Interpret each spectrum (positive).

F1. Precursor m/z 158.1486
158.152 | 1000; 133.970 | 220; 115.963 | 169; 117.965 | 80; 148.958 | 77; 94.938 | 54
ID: Likely inorganic or metal-containing ion. A better scan would help confirm this. Observed at 375 s.

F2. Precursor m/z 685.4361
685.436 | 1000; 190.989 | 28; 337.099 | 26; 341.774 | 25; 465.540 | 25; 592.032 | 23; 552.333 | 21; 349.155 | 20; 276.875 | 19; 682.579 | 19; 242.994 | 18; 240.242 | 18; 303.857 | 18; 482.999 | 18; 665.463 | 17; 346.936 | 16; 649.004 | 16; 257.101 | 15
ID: The ion is C42H63NaO4P+. Another ion of the same compound would help confirm this. Observed at 379 s.

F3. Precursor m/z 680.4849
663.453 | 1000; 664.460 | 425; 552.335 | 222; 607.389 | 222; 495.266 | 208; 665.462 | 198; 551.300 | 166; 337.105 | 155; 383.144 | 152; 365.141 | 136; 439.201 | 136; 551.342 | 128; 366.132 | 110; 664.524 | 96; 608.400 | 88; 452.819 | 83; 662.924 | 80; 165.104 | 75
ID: Tentatively Tris(2,4-di-tert-butylphenyl)phosphate, CC(C)(C)c1ccc(OP(=O)(Oc2ccc(C(C)(C)C)cc2C(C)(C)C)Oc2ccc(C(C)(C)C)cc2C(C)(C)C)c(C(C)(C)C)c1 (C42H63O4P, [M+NH4]+). A better scan would help confirm this. Observed at 382 s.
Possible structures for C42H63O4P [M+NH4]+ (probability): 0.69 Tris(2,4-di-tert-butylphenyl)phosphate, CC(C)(C)c1ccc(OP(=O)(Oc2ccc(C(C)(C)C)cc2C(C)(C)C)Oc2ccc(C(C)(C)C)cc2C(C)(C)C)c(C(C)(C)C)c1; 0.31 none of these
Peak assignments: 663.453: C42H64O4P+; 607.389: C38H56O4P+; 495.266: C30H40O4P+; 439.201: C26H32O4P+

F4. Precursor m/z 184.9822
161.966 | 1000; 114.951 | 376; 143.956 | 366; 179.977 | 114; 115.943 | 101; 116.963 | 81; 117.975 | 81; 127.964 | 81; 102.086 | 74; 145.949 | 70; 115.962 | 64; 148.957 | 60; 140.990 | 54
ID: Likely inorganic or metal-containing ion. Observed at 399 s.

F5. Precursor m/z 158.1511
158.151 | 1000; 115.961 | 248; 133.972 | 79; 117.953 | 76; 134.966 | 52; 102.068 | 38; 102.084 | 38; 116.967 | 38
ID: Likely inorganic or metal-containing ion. A better scan would help confirm this. Observed at 405 s.

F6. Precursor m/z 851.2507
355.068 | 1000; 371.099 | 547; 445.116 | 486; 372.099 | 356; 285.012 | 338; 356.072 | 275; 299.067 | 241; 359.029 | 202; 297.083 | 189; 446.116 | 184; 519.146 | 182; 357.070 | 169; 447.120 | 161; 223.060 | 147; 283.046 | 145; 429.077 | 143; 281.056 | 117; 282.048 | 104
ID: Likely siloxane background ion. Observed at 409 s.

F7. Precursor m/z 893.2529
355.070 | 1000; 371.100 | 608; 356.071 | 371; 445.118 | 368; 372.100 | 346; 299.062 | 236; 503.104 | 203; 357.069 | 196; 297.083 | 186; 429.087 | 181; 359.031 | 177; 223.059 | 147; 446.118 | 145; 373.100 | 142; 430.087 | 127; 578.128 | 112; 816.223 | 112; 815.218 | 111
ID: Likely siloxane background ion. A better scan would help confirm this. Observed at 409 s.

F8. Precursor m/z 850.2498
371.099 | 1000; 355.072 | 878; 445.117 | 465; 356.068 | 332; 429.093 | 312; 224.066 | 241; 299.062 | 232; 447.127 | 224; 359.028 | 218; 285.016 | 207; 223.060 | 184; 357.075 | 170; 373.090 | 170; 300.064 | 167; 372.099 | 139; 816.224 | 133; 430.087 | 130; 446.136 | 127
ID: Likely siloxane background ion. A better scan would help confirm this. Observed at 410 s.

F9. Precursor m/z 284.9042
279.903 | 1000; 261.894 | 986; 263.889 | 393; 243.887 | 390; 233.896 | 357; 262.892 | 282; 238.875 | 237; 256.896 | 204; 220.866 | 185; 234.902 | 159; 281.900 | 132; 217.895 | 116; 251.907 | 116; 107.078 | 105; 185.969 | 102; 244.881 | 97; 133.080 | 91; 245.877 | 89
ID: Likely inorganic or metal-containing ion. Observed at 411 s.

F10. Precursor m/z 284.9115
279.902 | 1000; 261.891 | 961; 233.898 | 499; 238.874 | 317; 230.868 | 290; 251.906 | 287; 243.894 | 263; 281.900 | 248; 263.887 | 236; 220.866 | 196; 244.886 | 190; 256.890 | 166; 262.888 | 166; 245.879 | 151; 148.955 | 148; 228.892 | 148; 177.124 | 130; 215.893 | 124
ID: Likely inorganic or metal-containing ion. A better scan would help confirm this. Observed at 421 s.

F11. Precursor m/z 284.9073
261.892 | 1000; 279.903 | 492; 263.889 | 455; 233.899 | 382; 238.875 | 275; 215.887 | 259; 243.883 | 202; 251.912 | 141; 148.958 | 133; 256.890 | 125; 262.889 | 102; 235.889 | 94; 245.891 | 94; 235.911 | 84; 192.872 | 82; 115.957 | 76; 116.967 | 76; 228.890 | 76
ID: Likely inorganic or metal-containing ion. Observed at 427 s.

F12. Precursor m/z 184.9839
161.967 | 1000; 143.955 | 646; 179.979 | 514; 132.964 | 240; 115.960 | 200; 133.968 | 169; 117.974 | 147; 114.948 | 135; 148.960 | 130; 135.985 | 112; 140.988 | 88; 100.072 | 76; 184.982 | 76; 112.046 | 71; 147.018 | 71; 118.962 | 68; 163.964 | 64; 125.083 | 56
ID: Likely inorganic or metal-containing ion. Observed at 427 s.

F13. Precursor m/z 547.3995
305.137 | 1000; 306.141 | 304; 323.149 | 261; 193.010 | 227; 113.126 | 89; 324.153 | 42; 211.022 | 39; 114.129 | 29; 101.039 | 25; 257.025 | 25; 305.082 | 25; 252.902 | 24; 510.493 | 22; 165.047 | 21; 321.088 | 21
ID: Ion C33H55O6+, likely [M+H]+ of C33H54O6; structure open. Likely class: Benzene and substituted derivatives. Observed at 431 s.
Possible structures for C33H54O6 [M+H]+ (probability): 0.30 Tris(2-ethylhexyl)trimellitate, CCCCC(CC)COC(=O)c1ccc(C(=O)OCC(CC)CCCC)c(C(=O)OCC(CC)CCCC)c1; 0.14 trioctyl benzene-1,2,4-tricarboxylate, CCCCCCCCOC(=O)c1ccc(C(=O)OCCCCCCCC)c(C(=O)OCCCCCCCC)c1; 0.09 tris(6-methylheptyl) benzene-1,2,4-tricarboxylate, CC(C)CCCCCOC(=O)c1ccc(C(=O)OCCCCCC(C)C)c(C(=O)OCCCCCC(C)C)c1; 0.04 trioctan-2-yl benzene-1,2,4-tricarboxylate, CCCCCCC(C)OC(=O)c1ccc(C(=O)OC(C)CCCCCC)c(C(=O)OC(C)CCCCCC)c1; 0.43 none of these
Peak assignments: 323.149: C17H23O6+; 305.137: C17H21O5+

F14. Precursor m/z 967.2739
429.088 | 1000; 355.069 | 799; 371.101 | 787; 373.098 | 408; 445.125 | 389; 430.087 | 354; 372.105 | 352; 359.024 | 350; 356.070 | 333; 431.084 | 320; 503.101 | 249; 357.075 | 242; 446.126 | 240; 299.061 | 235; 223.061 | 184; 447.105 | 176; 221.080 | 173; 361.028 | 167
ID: Likely siloxane background ion. A better scan would help confirm this. Observed at 438 s.

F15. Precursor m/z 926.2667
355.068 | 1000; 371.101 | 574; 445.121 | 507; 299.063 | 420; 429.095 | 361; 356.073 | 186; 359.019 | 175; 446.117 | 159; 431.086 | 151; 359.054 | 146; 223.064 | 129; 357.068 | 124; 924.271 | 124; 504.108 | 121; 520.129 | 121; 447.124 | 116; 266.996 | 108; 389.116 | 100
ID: Likely siloxane background ion. A better scan would help confirm this. Observed at 438 s.

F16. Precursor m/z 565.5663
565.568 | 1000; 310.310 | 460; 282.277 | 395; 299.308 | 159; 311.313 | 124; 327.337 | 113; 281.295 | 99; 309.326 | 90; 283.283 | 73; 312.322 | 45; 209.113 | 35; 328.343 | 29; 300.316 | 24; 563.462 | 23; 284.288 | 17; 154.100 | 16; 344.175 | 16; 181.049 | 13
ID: [M+H]+ of C36H72N2O2; probably N-[2-(hexadecanoylamino)ethyl]octadecanamide, CCCCCCCCCCCCCCCCCC(=O)NCCNC(=O)CCCCCCCCCCCCCCC or a near isomer. Observed at 442 s.
Possible structures for C36H72N2O2 [M+H]+ (probability): 0.72 N-[2-(hexadecanoylamino)ethyl]octadecanamide, CCCCCCCCCCCCCCCCCC(=O)NCCNC(=O)CCCCCCCCCCCCCCC; 0.28 none of these
Peak assignments: 565.568: C36H73N2O2+ precursor; 327.337: C20H43N2O+; 312.322: C20H42NO+; 310.310: C20H40NO+; 309.326: C20H41N2+; 282.277: C18H36NO+; 281.295: C18H37N2+

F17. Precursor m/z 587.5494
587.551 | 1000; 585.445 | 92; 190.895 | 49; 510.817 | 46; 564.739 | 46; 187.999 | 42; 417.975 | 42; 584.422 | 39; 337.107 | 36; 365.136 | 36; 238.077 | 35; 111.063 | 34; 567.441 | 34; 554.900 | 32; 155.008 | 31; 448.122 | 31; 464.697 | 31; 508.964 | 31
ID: The ion is C36H72N2NaO2+. Another ion of the same compound would help confirm this. Observed at 443 s.

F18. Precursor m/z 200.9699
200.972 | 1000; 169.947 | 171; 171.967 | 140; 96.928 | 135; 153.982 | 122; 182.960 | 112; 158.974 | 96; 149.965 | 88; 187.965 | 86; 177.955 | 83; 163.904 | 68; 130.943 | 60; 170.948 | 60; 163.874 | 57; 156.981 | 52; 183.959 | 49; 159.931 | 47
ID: Likely inorganic or metal-containing ion. A better scan would help confirm this. Observed at 446 s.

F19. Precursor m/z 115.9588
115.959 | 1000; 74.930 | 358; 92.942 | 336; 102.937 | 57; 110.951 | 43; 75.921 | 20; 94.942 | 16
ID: Likely inorganic or metal-containing ion. Observed at 447 s.

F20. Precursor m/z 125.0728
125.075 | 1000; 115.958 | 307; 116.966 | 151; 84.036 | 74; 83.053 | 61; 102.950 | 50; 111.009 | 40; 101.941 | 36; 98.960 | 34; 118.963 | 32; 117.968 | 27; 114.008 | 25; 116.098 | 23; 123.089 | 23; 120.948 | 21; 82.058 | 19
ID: Likely inorganic or metal-containing ion. A better scan would help confirm this. Observed at 448 s.

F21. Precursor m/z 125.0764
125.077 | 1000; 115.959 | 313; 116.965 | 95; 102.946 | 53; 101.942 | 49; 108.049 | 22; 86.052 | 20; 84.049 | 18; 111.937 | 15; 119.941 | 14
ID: Likely inorganic or metal-containing ion. Observed at 448 s.

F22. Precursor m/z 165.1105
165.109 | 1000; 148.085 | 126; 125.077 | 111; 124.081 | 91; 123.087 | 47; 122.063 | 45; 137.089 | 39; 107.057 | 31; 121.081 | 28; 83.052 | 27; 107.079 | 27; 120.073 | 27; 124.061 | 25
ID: Best ion formula, uncertain: C6H14N4Na+. This spectrum alone may not be enough to confirm it. Observed at 450 s.

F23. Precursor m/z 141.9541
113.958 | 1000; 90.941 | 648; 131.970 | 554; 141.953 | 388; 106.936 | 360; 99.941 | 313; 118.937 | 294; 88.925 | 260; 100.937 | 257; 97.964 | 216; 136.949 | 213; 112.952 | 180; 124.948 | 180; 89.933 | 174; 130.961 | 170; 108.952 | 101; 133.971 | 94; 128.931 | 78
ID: Likely inorganic or metal-containing ion. Observed at 453 s.

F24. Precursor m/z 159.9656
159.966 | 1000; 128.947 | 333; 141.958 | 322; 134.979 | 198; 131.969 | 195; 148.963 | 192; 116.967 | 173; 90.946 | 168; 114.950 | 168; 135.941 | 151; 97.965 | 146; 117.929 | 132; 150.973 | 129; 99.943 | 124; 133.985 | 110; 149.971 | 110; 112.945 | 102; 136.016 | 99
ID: Likely inorganic or metal-containing ion. A better scan would help confirm this. Observed at 453 s.

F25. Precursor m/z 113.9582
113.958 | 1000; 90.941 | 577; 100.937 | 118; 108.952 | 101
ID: Likely inorganic or metal-containing ion. Observed at 454 s.

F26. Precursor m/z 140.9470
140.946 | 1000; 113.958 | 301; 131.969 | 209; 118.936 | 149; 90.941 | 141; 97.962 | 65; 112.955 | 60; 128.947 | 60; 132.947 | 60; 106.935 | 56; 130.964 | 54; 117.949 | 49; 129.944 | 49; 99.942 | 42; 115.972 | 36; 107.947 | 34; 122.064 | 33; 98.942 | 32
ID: Likely inorganic or metal-containing ion. Observed at 456 s.

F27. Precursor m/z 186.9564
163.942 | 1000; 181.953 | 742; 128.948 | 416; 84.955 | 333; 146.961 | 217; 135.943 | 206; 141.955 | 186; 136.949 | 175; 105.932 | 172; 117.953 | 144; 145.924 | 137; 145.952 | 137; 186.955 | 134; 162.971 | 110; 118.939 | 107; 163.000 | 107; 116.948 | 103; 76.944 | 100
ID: Likely inorganic or metal-containing ion. Observed at 457 s.

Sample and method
Source: Homo sapiens
Acquired on: maXis
Study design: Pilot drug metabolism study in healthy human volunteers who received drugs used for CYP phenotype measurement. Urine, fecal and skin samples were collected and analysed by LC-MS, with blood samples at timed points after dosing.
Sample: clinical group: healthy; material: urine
Study: DrugMetabolism
Accession: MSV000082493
